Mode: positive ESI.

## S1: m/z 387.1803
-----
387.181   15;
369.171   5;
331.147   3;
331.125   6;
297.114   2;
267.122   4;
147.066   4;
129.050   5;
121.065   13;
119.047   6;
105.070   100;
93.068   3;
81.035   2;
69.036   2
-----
Ion C22H27O6+, likely [M+H]+ of C22H26O6; structure open. (p = 0.89). RT = 19.3 min.
Annotated peaks: 387.181 C22H27O6+ precursor | 369.171 C22H25O5+ loss of H2O | 267.122 C14H19O5+ | 121.065 C8H9O+ | 105.070 C8H9+
Chance of each structure for C22H26O6 [M+H]+: Cc1ccc(C2OC3COC(c4ccc(C)cc4)OC3C(C(O)CO)O2)cc1: 0.51 | Cc1ccc(C2OCC(C3OC(c4ccc(C)cc4)OC3C(O)CO)O2)cc1: 0.05 | Cc1ccc(C2OCC(C(O)C(O)C3COC(c4ccc(C)cc4)O3)O2)cc1: 0.04 | other: 0.40

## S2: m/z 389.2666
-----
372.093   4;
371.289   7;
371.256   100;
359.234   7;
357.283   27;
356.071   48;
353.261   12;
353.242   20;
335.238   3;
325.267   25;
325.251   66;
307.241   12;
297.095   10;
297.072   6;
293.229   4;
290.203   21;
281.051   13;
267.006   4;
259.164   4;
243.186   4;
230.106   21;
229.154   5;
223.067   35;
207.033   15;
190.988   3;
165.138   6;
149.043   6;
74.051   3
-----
Best ion formula, uncertain: C24H37O4+. RT = 19.5 min

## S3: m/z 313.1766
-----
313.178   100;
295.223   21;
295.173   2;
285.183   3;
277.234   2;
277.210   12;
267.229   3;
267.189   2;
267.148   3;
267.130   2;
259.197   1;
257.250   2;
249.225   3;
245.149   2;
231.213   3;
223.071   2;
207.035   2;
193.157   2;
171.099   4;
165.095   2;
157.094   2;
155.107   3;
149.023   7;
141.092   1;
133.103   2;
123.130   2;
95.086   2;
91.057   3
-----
Composition C18H26NaO3+; not identified further. This ion alone may not settle the call. RT = 19.7 min

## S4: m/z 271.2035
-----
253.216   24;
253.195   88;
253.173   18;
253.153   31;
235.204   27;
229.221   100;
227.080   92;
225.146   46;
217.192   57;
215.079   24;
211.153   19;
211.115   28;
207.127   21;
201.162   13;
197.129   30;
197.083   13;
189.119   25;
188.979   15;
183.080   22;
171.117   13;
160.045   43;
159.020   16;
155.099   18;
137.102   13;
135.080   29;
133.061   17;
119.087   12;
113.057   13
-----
Losses from the precursor: H2O to 253.195. By mass alone: 119.087 C9H11+. No formula scored well. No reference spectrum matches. RT = 20.2 min

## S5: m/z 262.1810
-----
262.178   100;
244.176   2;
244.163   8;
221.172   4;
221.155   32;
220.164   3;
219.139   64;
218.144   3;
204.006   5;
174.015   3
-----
Candidate ion formulas, none certain: C16H24NO2+ (50% of fragment height). Top candidate: [M+H]+ of C16H23NO2. Under C16H24NO2+: fragments: 221.155 C14H21O2+, 219.139 C14H19O2+. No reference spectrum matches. RT = 20.2 min

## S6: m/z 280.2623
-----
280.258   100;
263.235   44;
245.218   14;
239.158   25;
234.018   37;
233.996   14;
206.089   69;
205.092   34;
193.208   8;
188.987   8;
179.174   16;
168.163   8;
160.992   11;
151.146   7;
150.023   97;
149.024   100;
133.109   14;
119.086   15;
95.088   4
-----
Losses from the precursor: NH3 to 263.235. No formula scored well. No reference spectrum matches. RT = 20.3 min

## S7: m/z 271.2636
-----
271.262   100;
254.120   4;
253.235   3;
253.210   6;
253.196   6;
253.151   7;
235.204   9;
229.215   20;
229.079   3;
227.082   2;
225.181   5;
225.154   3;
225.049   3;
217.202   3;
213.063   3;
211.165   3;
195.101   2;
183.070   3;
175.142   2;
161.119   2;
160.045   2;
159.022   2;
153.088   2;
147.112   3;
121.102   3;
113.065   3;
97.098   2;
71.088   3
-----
Best ion formula, uncertain: C17H35O2+. RT = 20.3 min

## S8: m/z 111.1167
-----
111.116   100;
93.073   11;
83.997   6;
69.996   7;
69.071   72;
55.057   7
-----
Composition C8H15+; not identified further. This scan alone may not settle the call. RT = 20.3 min

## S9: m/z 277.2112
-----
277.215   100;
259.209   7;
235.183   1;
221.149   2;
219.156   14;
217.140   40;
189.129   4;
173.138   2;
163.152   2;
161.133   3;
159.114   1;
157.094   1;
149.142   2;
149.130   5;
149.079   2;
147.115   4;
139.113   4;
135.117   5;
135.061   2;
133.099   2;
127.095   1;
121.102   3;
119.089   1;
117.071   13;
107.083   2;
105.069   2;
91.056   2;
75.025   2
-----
No formula scored well. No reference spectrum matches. RT = 20.3 min

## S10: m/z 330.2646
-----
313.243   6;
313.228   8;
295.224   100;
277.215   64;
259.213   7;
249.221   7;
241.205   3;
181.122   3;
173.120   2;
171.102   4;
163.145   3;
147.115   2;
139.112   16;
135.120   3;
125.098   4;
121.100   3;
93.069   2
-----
Ion C18H36NO4+, likely [M+NH4]+ of C18H32O4; structure open. RT = 20.4 min

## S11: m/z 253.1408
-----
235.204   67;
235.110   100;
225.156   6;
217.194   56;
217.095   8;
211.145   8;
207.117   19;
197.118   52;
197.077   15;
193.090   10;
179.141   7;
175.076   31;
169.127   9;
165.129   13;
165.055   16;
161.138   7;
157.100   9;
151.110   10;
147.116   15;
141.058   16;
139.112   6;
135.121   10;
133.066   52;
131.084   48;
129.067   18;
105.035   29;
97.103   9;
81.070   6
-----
Best ion formula, uncertain: C12H22NaO4+. This spectrum alone may not be enough to confirm it. RT = 20.5 min

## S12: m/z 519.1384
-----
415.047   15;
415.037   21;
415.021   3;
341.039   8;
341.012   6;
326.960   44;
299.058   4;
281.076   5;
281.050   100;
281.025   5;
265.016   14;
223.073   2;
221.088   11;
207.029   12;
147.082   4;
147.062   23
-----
Likely siloxane background ion. (p = 0.95). RT = 20.5 min

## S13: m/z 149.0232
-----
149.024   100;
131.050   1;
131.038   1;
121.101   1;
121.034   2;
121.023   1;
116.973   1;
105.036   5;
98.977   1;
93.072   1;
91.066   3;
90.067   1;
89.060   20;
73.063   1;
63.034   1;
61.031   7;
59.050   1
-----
Best ion formula, uncertain: C8H5O3+. Possibly formed in the source. RT = 20.6 min

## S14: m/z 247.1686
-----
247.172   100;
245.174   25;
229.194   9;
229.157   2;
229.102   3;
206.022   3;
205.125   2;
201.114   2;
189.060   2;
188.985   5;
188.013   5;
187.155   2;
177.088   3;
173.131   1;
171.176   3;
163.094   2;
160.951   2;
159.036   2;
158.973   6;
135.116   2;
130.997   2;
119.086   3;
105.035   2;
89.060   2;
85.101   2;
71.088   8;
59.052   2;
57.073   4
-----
By mass alone: 171.176 C11H23O+, 119.086 C9H11+, 89.060 C4H9O2+, 85.101 C6H13+. No formula scored well. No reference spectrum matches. RT = 20.7 min

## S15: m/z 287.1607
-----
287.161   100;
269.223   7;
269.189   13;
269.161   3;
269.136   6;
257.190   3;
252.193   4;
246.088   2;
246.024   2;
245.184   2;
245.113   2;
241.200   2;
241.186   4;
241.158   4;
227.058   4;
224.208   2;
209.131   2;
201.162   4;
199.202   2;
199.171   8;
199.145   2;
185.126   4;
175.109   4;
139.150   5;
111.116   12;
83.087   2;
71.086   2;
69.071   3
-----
Best ion formula, uncertain: C16H24NaO3+. This ion alone may not settle the call. RT = 20.9 min

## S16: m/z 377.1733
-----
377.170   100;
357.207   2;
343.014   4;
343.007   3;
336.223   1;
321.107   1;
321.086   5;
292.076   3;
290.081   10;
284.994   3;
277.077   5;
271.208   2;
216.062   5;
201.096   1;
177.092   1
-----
Best ion formula, uncertain: C22H26NaO4+. This ion alone may not settle the call. RT = 20.9 min

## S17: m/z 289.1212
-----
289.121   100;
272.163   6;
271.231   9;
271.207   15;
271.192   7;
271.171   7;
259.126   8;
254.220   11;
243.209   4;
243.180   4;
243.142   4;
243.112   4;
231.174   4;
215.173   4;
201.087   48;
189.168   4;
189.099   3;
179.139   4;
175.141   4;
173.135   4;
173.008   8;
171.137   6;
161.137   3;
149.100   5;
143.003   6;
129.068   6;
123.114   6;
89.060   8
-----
By mass alone: 89.060 C4H9O2+. Often a marker: 89.060 (polyethylene glycol unit); isomers are possible. No formula scored well. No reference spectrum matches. RT = 21.1 min

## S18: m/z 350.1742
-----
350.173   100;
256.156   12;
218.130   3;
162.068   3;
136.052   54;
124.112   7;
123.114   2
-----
By mass alone: 124.112 C8H14N+. Candidate ion formulas, none certain: C14H28N3O5S+ (88% of fragment height). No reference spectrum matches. RT = 21.4 min

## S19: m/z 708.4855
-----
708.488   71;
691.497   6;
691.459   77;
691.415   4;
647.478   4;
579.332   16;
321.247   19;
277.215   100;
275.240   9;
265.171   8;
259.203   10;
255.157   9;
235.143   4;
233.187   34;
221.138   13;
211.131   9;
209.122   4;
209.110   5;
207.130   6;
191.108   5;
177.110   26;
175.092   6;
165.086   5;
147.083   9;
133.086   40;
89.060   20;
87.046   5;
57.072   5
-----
Best ion formula, uncertain: C36H70NO12+. This ion alone may not settle the call. (p = 0.56). RT = 21.5 min.
Annotated peaks: 708.488 C36H70NO12+ precursor | 691.459 C36H67O12+ loss of NH3 | 321.247 C23H31N+• | 277.215 C18H29O2+ | 221.138 C10H21O5+ | 191.108 C12H15O2+ | 133.086 C6H13O3+ | 89.060 C4H9O2+

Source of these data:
MS platform: TripleTOF 5600
Study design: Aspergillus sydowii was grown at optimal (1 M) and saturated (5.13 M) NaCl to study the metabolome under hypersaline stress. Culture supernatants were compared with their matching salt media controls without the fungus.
Method: TripleTOF 5600+ positive, Phenyl-Hexyl nanoLC
Run type: pooled QC
Data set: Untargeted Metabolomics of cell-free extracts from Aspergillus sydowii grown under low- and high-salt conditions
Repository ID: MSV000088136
